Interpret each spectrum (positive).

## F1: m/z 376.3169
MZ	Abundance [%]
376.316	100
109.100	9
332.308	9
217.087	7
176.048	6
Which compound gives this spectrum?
Likely formula C22H43NO2 ([M+Na]+, ion C22H43NNaO2+). This ion alone may not settle the call. tR 444 s.

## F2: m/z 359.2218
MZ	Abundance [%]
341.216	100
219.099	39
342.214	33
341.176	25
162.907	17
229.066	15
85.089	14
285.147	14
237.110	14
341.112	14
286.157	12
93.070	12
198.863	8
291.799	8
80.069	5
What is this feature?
Likely formula C22H30O4 ([M+H]+, ion C22H31O4+). tR 447 s.

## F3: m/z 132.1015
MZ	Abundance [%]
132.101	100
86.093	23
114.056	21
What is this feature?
Composition C6H14NO2+; not identified further. A better scan would help confirm this. tR 449 s.

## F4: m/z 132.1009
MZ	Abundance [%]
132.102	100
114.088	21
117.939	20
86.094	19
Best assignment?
Tentative composition C6H14NO2+. tR 452 s.

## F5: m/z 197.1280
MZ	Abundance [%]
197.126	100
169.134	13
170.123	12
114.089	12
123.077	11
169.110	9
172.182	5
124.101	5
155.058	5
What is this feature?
Tentative composition C10H17N2O2+. tR 452 s.

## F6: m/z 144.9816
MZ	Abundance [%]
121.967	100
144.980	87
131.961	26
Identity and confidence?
Reads as inorganic or metal-containing ion. tR 454 s.

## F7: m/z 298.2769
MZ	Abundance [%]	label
257.247	100	C16H33O2+
239.239	35	C16H31O+
275.254	17
257.205	9
258.246	9
173.152	6	C10H21O2+
205.180	5
111.115	5
240.241	5
123.116	5	C9H15+
81.068	5	C6H9+
101.064	5
240.981	4
219.214	4
276.260	4
257.293	4
105.076	4
217.202	4
199.097	4
151.148	4
135.114	3
259.300	3
171.139	3
179.177	3
239.209	3
Which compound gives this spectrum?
Tentative composition C18H36NO2+. A better scan would help confirm this. tR 458 s.

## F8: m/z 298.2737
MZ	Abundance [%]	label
257.246	100	C16H33O2+
239.233	41
275.259	21
258.250	21
95.085	8	C7H11+
240.241	7
237.219	3
Identity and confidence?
Tentative composition C18H36NO2+. A better scan would help confirm this. tR 459 s.

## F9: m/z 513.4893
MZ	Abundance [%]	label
257.250	100	C16H33O2+
239.238	94	C16H31O+
123.114	35
240.242	31
95.087	29	C7H11+
109.100	28	C8H13+
275.265	28
95.069	21
301.209	19
125.137	18
258.252	16
165.136	14
511.347	12
199.170	11	C12H23O2+
240.030	10
177.168	10
113.134	9
239.134	9
435.860	9
497.342	9
163.141	8
103.048	8
276.250	8
239.197	8
477.427	7
198.880	7
259.112	7
164.024	6
What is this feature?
Tentative composition C32H65O4+. A better scan would help confirm this. tR 459 s.

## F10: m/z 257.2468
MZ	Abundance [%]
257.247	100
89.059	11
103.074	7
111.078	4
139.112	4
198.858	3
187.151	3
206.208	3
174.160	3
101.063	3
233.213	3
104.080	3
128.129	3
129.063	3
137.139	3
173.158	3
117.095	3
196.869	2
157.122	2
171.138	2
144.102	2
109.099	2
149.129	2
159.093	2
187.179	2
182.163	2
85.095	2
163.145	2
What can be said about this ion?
Tentative composition C16H33O2+. tR 460 s.

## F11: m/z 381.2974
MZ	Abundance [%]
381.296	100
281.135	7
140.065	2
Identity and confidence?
Composition C21H42NaO4+; not identified further. This ion alone may not settle the call. tR 465 s.

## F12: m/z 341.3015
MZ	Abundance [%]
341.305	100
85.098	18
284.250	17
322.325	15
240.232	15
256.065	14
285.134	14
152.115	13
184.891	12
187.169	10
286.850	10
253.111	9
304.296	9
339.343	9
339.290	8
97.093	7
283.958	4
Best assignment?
Tentative composition C21H41O3+. A better scan would help confirm this. tR 466 s.

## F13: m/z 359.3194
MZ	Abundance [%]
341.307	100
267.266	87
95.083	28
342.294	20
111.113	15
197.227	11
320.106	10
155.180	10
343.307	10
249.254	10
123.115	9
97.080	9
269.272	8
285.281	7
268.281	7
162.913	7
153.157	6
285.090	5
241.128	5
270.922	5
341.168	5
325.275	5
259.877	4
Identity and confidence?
Mass differences fit NH3 to 342.294, H2O to 341.307. By mass alone: 155.180 C11H23+. tR 469 s.

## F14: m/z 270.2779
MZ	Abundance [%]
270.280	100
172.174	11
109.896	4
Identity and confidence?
Tentative composition C17H36NO+. A better scan would help confirm this. tR 470 s.

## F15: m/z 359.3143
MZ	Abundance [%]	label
341.303	100	C21H41O3+
267.266	88	C18H35O+
342.306	23
268.269	18
97.102	15	C7H13+
95.084	9	C7H11+
285.276	8	C18H37O2+
123.117	8	C9H15+
137.129	7
111.115	5	C8H15+
83.086	5	C6H11+
249.259	5	C18H33+
153.166	5
109.102	5	C8H13+
359.310	4
81.068	3
Which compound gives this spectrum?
Likely the lipid MG 18:0 (C21H42O4, [M+H]+). tR 470 s.

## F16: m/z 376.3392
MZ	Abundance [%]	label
267.268	100	C18H35O+
341.301	72	C21H41O3+
268.270	32
360.318	25
359.307	20
342.312	16
97.104	16
341.247	13
267.175	10
285.250	10
163.140	9
343.319	8
343.291	7
359.249	7
174.081	5
266.118	5
372.759	5
238.739	4
Best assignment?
A weak lead: MG 18:0, C21H42O4, [M+NH4]+. A better scan would help confirm this. tR 471 s.

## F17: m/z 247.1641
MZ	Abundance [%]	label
124.086	100	C6H10N3+
109.104	21
172.041	21
247.167	19	precursor
206.144	13
165.107	4
Which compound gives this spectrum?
Tentative composition C12H19N6+. A better scan would help confirm this. tR 475 s.

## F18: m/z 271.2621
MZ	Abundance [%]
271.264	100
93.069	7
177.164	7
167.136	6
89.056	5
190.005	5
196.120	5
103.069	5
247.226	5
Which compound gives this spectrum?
Tentative composition C17H35O2+. A better scan would help confirm this. tR 476 s.

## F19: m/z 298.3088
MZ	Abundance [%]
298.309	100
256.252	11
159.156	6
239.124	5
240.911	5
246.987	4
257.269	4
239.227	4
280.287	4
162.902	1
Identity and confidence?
Tentative composition C19H40NO+. A better scan would help confirm this. tR 479 s.

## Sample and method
Organism or sample type: Staphylococcus epidermidis
Mass spectrometer: maXis
Study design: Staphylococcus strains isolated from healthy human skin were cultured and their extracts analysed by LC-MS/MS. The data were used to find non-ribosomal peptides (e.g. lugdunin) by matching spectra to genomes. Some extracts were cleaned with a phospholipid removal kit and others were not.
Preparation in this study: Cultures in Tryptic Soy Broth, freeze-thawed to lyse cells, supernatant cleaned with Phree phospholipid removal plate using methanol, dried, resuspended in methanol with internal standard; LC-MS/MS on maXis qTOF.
Extract: methanol
Material: bacterial culture supernatant extract
Setting: healthy human skin isolate
Medium: Tryptic Soy Broth
Title: Staphylococcus healthy skin isolates
